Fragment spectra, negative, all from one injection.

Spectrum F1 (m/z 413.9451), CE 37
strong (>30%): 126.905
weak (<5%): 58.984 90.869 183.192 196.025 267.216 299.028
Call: Likely inorganic or metal-containing ion. (p = 0.65). RT = 55.0 min

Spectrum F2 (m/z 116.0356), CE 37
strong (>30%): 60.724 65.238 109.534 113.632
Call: Tentative composition C4H6NO3-. A better scan would help confirm this. Much of the strong signal is not assigned to this ion. RT = 54.8 min

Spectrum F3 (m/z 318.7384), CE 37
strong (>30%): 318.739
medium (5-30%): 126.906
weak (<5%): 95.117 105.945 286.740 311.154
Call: Likely inorganic or metal-containing ion. (p = 0.65). RT = 55.0 min

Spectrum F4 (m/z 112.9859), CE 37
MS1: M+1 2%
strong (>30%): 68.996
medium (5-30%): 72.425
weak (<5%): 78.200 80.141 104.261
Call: Likely Trifluoroacetic acid, O=C(O)C(F)(F)F (C2HF3O2, [M-H]-). A better scan would help confirm this. (p = 0.77). RT = 54.9 min.
Possible structures for C2HF3O2 [M-H]- (probability): Trifluoroacetic acid, O=C(O)C(F)(F)F (0.77); not listed (0.23)
Peak assignments: 68.996 CF3- (loss of CO2)

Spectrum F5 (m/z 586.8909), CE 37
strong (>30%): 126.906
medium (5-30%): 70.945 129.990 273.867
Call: Likely inorganic or metal-containing ion. (p = 0.65). RT = 54.4 min

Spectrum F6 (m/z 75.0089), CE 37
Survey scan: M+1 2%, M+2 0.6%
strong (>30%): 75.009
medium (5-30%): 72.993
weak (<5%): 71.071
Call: Ion formula C2H3O3-; adduct and structure open. RT = 54.9 min

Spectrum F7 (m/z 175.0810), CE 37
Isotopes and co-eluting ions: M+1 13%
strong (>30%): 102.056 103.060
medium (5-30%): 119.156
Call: Likely formula C8H16O2S ([M-H]-, ion C8H15O2S-). (p = 0.85). RT = 55.0 min.
Possible structures for C8H16O2S [M-H]- (probability): 3-(3-methylbutylsulfanyl)propanoic acid, CC(C)CCSCCC(=O)O (0.18); 3-pentylsulfanylpropanoic acid, CCCCCSCCC(=O)O (0.15); not listed (0.67)
Peak assignments: 103.060 C5H11S- (loss of C3H4O2)

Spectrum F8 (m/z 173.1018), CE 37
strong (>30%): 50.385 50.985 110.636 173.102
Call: Tentative composition C8H14NO3-. The selected precursor is its M+1 isotope peak. RT = 54.8 min

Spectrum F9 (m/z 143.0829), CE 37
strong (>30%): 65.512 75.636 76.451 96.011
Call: Tentative composition C6H11N2O2-. A better scan would help confirm this. Much of the strong signal is not assigned to this ion. RT = 54.8 min

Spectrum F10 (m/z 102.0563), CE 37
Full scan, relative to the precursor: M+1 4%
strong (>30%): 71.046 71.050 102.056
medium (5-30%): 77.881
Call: Ion formula C4H8NO2-; adduct and structure open. Possibly formed in the source. RT = 54.8 min

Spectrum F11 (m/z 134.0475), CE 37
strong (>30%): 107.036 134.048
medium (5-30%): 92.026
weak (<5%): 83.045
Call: [M-H]- of C5H5N5; best candidate, uncertain: Adenine, Nc1nc[nH]c2ncnc1-2. (p = 0.57). RT = 55.0 min.
Possible structures for C5H5N5 [M-H]- (probability): Adenine, Nc1nc[nH]c2ncnc1-2 (0.57); 1H-Pyrazolo[3,4-d]pyrimidin-4-amine, Nc1ncnc2[nH]ncc12 (0.16); not listed (0.27)
Peak assignments: 134.048 precursor; 107.036 C4H3N4- (loss of HCN); 92.026 C4H2N3- (loss of CH2N2)

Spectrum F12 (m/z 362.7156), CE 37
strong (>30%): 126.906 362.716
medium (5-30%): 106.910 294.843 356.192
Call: Likely inorganic or metal-containing ion. (p = 0.65). RT = 54.8 min

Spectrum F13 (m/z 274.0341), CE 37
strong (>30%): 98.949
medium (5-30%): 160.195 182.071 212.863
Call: Likely inorganic or metal-containing ion. (p = 0.65). RT = 54.9 min

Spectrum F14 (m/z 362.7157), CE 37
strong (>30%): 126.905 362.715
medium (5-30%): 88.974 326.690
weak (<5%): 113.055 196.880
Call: Likely inorganic or metal-containing ion. (p = 0.65). RT = 54.4 min

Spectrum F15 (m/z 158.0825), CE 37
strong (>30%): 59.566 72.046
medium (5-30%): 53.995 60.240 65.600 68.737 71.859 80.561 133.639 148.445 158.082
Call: Ion formula C7H12NO3-; adduct and structure open. A better scan would help confirm this. Much of the strong signal is not assigned to this ion. RT = 54.8 min

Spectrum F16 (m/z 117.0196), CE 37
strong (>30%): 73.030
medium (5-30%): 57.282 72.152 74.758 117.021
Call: Ion formula C4H5O4-; adduct and structure open. A better scan would help confirm this. (p = 0.98) The spectrum may be mixed. RT = 55.1 min.
Peak assignments: 117.021 precursor; 73.030 C3H5O2- (loss of CO2)

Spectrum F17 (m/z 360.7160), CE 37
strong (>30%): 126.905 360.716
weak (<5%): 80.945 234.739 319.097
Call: Likely inorganic or metal-containing ion. (p = 0.65). RT = 54.8 min

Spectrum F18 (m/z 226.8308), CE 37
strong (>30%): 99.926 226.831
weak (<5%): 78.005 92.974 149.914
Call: Likely inorganic or metal-containing ion. (p = 0.65). RT = 54.5 min

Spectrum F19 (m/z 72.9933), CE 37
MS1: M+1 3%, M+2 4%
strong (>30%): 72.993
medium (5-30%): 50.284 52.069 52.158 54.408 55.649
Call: Tentative composition C2HO3-. Possibly formed in the source. RT = 55.0 min

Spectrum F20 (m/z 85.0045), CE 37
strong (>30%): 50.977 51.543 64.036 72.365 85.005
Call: Ion formula C2HN2O2-; adduct and structure open. Another ion of the same compound would help confirm this. Much of the strong signal is not assigned to this ion. RT = 54.5 min

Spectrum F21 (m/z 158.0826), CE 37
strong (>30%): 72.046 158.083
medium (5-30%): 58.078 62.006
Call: Likely formula C7H13NO3 ([M-H]-, ion C7H12NO3-). (p = 0.83). RT = 54.4 min.
Peak assignments: 158.083 precursor; 72.046 C3H6NO- (loss of C4H6O2)

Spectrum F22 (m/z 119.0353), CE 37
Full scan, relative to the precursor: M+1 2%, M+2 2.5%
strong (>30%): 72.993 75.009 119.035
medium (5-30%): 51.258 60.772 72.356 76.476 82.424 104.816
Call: Ion formula C4H7O4-; adduct and structure open. (p = 1.00). RT = 55.1 min.
Peak assignments: 119.035 precursor; 75.009 C2H3O3- (loss of C2H4O); 72.993 C2HO3- (loss of C2H6O)

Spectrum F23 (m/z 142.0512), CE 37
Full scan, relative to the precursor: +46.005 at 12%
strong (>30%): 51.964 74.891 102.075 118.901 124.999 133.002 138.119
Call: Tentative composition C6H8NO3-. Much of the strong signal is not assigned to this ion. RT = 55.1 min

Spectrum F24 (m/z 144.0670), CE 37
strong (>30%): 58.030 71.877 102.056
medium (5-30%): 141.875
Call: [M-H]- of C6H11NO3; best candidate, uncertain: 4-acetamidobutanoate, CC(=O)NCCCC(=O)O. Likely class: Carboxylic acids and derivatives. (p = 0.51). RT = 54.9 min.
Possible structures for C6H11NO3 [M-H]- (probability): 4-acetamidobutanoate, CC(=O)NCCCC(=O)O (0.51); 2-acetamidobutanoic acid, CCC(NC(C)=O)C(=O)O (0.07); not listed (0.42)
Peak assignments: 102.056 C4H8NO2- (loss of C2H2O); 58.030 C2H4NO- (loss of C4H6O2)

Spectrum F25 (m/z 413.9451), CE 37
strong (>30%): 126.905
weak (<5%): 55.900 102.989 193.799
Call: Likely inorganic or metal-containing ion. (p = 0.65). RT = 54.6 min

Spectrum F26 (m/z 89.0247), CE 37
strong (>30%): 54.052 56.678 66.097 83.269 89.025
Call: Ion formula C3H5O3-; adduct and structure open. A better scan would help confirm this. Much of the strong signal is not assigned to this ion. RT = 54.5 min

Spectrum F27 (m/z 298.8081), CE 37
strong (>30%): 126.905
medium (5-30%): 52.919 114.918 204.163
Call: Likely inorganic or metal-containing ion. (p = 0.65). RT = 54.8 min

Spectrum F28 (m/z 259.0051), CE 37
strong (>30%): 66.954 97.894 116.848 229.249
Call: Likely inorganic or metal-containing ion. (p = 0.65). RT = 55.1 min

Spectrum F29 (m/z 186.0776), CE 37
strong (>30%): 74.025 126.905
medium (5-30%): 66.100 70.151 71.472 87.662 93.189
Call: Likely formula C8H13NO4 ([M-H]-, ion C8H12NO4-). RT = 55.1 min

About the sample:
Organism: Mus musculus
Mass spectrometer: Thermo Q Exactive Plus Orbitrap
Preparation in this study: Hepatocytes extracted on dry ice with 80:20 methanol:water, dried, reconstituted in acetonitrile:methanol:water; mixed mode HILICpak VT50 2D column, Q Exactive Plus, negative ESI, full MS 65-975 m/z.
Time: 60 min after glutamine
Material: primary hepatocytes
Treatment: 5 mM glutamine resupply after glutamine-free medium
Genotype: wild type
Sample: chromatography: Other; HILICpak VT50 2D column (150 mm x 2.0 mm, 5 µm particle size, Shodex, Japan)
Study: GLS2KO vs WT mouse hepatocytes
